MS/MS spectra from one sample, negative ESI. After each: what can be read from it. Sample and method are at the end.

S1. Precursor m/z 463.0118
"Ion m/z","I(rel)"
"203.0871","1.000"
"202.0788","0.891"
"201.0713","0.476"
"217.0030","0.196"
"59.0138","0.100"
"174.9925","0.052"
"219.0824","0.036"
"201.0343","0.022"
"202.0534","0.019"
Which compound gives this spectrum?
By mass alone: 59.0138 C2H3O2-. Tentative formulas, best first: C17H12N4O8PS- 0.12. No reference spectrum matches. RT 5.1 min. CE 40.

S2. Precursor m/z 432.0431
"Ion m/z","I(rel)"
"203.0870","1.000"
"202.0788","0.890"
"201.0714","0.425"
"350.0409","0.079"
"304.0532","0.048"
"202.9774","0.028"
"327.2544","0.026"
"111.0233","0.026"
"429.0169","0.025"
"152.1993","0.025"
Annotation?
Probably not a sample metabolite as such: copper adduct ion, CuC12H21N2O11-. Estimated probability 0.57. RT 5.2 min. CE 40.

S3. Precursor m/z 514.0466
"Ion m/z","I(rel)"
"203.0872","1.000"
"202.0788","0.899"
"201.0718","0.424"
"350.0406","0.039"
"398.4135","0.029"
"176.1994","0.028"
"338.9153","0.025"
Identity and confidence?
Formula: undetermined. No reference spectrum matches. RT 5.2 min. CE 40.

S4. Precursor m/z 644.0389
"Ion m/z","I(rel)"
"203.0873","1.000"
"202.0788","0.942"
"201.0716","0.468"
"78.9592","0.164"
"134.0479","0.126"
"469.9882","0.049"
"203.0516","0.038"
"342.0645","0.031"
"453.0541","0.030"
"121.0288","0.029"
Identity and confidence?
Formula: undetermined. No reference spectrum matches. RT 5.3 min. CE 40.

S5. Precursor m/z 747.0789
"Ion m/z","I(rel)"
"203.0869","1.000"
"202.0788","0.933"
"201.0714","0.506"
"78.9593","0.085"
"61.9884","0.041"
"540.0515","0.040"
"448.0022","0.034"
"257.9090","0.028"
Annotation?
Tentative formulas, best first: C22H29N4O21P2- 0.29. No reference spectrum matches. RT 5.3 min. CE 40.

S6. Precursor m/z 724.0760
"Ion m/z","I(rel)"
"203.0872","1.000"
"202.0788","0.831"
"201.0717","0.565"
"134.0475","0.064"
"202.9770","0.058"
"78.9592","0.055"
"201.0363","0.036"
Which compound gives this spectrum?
Tentative formulas, best first: C19H28N5O21P2- 0.61. If right, neutral C19H29N5O21P2, [M-H]-. If C19H28N5O21P2-: assigned ions: 134.0475 C5H4N5-, 78.9592 O3P-. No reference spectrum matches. RT 5.3 min. CE 40.

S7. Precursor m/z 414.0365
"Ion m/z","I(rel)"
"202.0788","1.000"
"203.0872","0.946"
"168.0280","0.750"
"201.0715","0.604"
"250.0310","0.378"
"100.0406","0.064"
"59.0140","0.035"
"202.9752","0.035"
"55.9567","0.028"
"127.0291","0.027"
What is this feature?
Probably not a sample metabolite as such: copper adduct ion, CuC12H19N2O10-. Estimated probability 0.59. RT 5.3 min. CE 40.

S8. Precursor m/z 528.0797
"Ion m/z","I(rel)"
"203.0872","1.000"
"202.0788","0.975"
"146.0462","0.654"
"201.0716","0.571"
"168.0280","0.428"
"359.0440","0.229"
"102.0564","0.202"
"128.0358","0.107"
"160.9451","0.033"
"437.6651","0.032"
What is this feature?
By mass alone: 146.0462 C5H8NO4-, 128.0358 C5H6NO3-, 102.0564 C4H8NO2-. Tentative formulas, best first: C24H18NO13- 0.29. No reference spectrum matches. RT 5.3 min. CE 40.

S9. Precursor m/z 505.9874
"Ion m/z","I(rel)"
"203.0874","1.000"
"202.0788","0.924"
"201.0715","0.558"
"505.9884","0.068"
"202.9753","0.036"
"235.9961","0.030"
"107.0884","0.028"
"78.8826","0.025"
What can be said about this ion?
Probably not a sample metabolite as such: copper adduct ion, CuC13H18N3O12Cl-. Estimated probability 0.57. RT 5.3 min. CE 10.

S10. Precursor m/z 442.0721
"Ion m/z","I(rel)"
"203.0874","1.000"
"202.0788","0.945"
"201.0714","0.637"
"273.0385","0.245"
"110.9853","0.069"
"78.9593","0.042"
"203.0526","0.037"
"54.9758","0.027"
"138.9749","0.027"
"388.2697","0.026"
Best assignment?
Formula: undetermined. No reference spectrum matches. RT 5.3 min. CE 40.

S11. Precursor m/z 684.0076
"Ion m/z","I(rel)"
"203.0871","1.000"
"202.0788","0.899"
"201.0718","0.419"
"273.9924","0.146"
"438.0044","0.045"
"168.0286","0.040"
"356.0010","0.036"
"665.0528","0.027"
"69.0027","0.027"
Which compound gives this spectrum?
Formula: undetermined. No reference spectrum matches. RT 5.4 min. CE 40.

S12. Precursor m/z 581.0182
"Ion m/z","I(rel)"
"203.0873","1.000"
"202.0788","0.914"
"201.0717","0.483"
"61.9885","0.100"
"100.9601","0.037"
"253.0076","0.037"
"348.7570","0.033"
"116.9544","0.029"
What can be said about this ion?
Tentative formulas, best first: C13H19N4O18P2- 0.77. If right, neutral C13H20N4O18P2, [M-H]-. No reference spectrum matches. RT 5.4 min. CE 40.

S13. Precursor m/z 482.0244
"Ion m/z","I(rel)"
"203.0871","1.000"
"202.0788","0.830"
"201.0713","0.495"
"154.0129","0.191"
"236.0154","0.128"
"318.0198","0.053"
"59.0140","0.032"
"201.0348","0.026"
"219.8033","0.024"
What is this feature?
Probably not a sample metabolite as such: copper adduct ion, CuC15H19N2O12-. Estimated probability 0.59. RT 5.4 min. CE 40.

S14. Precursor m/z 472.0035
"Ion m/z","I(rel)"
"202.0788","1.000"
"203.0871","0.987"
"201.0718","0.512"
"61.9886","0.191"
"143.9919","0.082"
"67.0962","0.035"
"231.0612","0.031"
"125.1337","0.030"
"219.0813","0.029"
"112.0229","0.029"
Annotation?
Probably not a sample metabolite as such: copper adduct ion, CuC14H16N3O10Na-. Estimated probability 0.63. RT 5.6 min. CE 40.

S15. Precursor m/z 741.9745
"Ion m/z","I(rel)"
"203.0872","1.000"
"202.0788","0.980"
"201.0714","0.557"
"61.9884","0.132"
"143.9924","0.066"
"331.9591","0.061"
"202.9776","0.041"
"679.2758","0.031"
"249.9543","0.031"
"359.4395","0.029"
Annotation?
Formula: undetermined. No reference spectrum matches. RT 5.6 min. CE 40.

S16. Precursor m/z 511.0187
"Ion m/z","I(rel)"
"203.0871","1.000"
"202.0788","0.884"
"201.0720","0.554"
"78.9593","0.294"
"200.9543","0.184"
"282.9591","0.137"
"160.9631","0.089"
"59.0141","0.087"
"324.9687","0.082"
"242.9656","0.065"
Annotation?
By mass alone: 59.0141 C2H3O2-. Tentative formulas, best first: C12H21N2O14P2S- 0.09. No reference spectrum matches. RT 5.7 min. CE 40.

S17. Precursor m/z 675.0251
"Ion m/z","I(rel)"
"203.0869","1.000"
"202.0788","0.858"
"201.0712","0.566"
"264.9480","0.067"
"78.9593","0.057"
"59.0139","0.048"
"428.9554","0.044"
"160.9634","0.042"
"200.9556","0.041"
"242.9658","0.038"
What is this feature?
Formula: undetermined. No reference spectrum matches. RT 5.7 min. CE 40.

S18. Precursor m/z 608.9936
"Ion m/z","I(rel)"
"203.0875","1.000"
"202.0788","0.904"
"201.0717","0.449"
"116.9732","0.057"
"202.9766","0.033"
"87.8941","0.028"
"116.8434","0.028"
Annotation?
Tentative formulas, best first: C14H19N4O17P2S- 0.11. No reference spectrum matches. RT 5.7 min. CE 40.

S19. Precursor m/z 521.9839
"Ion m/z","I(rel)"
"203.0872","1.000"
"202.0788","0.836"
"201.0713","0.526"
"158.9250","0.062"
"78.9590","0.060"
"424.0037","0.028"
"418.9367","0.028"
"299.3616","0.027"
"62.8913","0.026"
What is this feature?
Composition C10H15N5O14P3-; not identified further. RT 5.7 min. CE 40.

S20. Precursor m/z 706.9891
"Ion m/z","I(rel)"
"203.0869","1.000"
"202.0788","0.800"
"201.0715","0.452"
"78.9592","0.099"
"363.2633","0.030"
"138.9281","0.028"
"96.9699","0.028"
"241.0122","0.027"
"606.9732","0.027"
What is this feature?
Tentative formulas, best first: C22H16N2O23P- 0.11. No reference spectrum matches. RT 5.8 min. CE 40.

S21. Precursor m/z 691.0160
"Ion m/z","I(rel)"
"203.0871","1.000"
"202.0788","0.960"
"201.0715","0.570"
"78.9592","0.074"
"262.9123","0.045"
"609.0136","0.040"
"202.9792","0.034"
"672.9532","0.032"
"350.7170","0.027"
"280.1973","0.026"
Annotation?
Tentative formulas, best first: C18H21N4O21P2- 0.19. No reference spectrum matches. RT 5.8 min. CE 40.

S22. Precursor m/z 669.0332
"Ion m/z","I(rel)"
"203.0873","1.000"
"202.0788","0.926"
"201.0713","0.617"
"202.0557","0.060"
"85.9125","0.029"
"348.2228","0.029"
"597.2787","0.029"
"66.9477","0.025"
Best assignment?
Tentative formulas, best first: C22H22O22P- 0.31. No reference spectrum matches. RT 5.8 min. CE 40.

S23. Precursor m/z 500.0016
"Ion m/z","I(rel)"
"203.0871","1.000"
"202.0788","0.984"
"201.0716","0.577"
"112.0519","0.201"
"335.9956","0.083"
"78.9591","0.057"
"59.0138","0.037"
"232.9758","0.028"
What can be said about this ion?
By mass alone: 112.0519 C4H6N3O-. Tentative formulas, best first: C13H15N3O14PS- 0.13. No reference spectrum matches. RT 5.8 min. CE 40.

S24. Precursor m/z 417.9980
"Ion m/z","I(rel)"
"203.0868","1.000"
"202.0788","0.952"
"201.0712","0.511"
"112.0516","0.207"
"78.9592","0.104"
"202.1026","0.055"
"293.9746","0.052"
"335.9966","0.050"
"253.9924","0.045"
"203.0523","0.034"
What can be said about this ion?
By mass alone: 112.0516 C4H6N3O-. Tentative formulas, best first: C16H13BrN5O2S- 0.18. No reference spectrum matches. RT 5.8 min. CE 40.

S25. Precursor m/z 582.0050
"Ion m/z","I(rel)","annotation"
"203.0870","1.000",""
"202.0788","0.894",""
"201.0713","0.436",""
"112.0519","0.055","C4H6N3O-"
"201.0930","0.051",""
"219.0817","0.039",""
"335.9988","0.035",""
"417.9968","0.032",""
Best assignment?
[M+CH3COO]- of C10H16N5O14P3; best candidate, uncertain: Guanosine triphosphate, Nc1nc2c(ncn2C2OC(COP(=O)(O)OP(=O)(O)OP(=O)(O)O)C(O)C2O)c(=O)[nH]1. This ion alone may not settle the call. Estimated probability 0.62. RT 5.8 min. CE 40.

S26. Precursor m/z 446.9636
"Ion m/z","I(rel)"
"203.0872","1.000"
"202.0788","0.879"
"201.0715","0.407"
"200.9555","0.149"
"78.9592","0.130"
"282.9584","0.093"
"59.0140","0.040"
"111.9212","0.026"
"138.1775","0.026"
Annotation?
Tentative formulas, best first: C20H13BrClO5- 0.38. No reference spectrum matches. RT 5.8 min. CE 40.

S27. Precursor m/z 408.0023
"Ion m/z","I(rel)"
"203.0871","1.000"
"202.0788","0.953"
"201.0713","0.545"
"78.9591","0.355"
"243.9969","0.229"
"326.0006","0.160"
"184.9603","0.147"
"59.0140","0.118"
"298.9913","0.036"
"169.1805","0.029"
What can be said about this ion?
By mass alone: 59.0140 C2H3O2-. Tentative formulas, best first: C16H15BrN3O3S- 0.11. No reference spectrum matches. RT 5.8 min. CE 40.

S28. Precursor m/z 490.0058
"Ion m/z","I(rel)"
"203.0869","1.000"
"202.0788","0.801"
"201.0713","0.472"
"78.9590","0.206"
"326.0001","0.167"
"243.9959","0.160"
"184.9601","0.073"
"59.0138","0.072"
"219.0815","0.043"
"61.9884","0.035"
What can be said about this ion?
Tentative formulas, best first: C15H14N3O12P2- 0.55. If right, neutral C15H15N3O12P2, [M-H]-. If C15H14N3O12P2-: fragment formulas: 326.0001 C12H10NO6P2-, 78.9590 O3P-, 59.0138 C2H3O2-. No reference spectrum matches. RT 5.8 min. CE 40.

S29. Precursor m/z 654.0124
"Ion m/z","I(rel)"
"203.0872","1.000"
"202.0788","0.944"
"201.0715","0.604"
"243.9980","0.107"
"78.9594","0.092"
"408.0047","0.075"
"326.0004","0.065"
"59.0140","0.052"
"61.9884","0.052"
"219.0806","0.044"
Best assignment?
By mass alone: 59.0140 C2H3O2-. Formula: undetermined. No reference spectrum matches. RT 5.8 min. CE 40.

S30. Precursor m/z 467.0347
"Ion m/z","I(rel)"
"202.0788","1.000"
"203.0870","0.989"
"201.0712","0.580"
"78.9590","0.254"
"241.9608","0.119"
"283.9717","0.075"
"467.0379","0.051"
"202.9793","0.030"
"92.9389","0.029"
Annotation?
Tentative formulas, best first: C16H20ClN2O8S2- 0.11. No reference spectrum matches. RT 5.9 min. CE 40.

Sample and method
MS platform: Thermo Orbitrap Exploris 120
Run type: pooled QC
Method: QC scan range m/z 390-1050
Sample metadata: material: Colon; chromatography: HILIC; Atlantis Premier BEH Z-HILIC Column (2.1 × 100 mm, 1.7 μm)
Project: Untargeted metabolomics of the colon tissues from TIGARf/f mice and TIGARf/fVil1-Cre mice
